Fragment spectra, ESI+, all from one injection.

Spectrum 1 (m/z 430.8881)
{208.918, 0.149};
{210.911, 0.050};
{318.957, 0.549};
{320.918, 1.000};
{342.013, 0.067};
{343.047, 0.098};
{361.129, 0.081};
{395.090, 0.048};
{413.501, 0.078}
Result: Likely inorganic or metal-containing ion. A better scan would help confirm this. Elutes at 0.2 min.

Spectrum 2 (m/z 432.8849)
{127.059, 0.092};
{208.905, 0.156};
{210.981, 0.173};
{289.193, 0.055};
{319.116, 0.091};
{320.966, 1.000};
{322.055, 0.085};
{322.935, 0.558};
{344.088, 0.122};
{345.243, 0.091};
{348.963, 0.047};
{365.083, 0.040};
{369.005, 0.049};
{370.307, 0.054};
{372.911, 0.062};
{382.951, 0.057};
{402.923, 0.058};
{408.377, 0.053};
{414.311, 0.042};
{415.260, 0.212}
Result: Likely inorganic or metal-containing ion. A better scan would help confirm this. Elutes at 0.3 min.

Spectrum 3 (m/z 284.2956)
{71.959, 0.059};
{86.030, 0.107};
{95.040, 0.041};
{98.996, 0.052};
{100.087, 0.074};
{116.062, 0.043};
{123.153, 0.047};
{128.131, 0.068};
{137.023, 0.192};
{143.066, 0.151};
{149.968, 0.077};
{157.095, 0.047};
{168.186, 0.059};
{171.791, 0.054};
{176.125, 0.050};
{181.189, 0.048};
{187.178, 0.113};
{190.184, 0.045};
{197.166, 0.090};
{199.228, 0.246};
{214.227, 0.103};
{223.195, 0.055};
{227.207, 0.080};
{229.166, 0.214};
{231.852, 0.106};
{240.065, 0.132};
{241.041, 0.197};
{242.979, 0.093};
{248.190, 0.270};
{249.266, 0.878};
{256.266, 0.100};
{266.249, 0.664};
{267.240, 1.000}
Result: Ion formula probably C18H38NO+. A better scan would help confirm this. Some main peaks are unassigned, so the spectrum may be mixed. Elutes at 0.3 min.

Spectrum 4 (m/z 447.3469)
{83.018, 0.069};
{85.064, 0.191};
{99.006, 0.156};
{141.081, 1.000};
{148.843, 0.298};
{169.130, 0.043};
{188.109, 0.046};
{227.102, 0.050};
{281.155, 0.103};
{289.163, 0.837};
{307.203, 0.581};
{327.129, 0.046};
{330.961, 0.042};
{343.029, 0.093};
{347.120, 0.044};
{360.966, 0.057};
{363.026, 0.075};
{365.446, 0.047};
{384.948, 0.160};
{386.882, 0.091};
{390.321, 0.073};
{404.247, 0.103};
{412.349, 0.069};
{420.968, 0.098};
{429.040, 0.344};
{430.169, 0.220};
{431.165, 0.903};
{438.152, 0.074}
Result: Ion formula probably C28H47O4+. Some main peaks are unassigned, so the spectrum may be mixed. Elutes at 0.4 min.

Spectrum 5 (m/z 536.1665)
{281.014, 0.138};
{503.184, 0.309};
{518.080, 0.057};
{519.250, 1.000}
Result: Likely siloxane background ion. A better scan would help confirm this. Elutes at 0.5 min.

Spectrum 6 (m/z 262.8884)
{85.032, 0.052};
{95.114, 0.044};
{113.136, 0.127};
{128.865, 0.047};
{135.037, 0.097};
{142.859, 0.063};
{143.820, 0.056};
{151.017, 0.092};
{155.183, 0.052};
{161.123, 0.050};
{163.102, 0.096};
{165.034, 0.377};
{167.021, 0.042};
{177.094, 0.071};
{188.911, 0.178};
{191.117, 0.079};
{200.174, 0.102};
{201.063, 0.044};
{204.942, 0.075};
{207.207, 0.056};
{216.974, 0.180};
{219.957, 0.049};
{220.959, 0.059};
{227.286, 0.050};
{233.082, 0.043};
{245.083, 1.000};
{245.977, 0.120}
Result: Likely inorganic or metal-containing ion. A better scan would help confirm this. Elutes at 0.5 min.

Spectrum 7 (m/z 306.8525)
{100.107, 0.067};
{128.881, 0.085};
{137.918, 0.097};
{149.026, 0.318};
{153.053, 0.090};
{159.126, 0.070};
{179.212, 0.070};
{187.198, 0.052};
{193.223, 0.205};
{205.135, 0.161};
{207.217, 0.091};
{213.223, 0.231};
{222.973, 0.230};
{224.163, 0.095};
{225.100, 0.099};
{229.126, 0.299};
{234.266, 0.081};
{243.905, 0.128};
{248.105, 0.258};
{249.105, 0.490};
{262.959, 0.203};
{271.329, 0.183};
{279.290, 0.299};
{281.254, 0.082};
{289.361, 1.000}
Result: Likely inorganic or metal-containing ion. A better scan would help confirm this. Elutes at 0.5 min.

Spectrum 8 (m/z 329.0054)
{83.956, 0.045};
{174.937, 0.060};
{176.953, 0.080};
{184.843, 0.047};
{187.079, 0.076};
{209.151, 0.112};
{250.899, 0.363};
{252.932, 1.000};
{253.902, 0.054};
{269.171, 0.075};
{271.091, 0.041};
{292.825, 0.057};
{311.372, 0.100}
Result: Likely inorganic or metal-containing ion. Elutes at 0.6 min.

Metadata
Organism: Homo sapiens
Acquired on: LTQ Orbitrap Velos
Preparation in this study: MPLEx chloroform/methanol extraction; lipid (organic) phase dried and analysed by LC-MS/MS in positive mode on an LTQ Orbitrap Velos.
Sample: time: 18 hours; method: lipidomics, positive mode; treatment: icMERS-CoV infection; material: Calu-3 2B4 cells
Project: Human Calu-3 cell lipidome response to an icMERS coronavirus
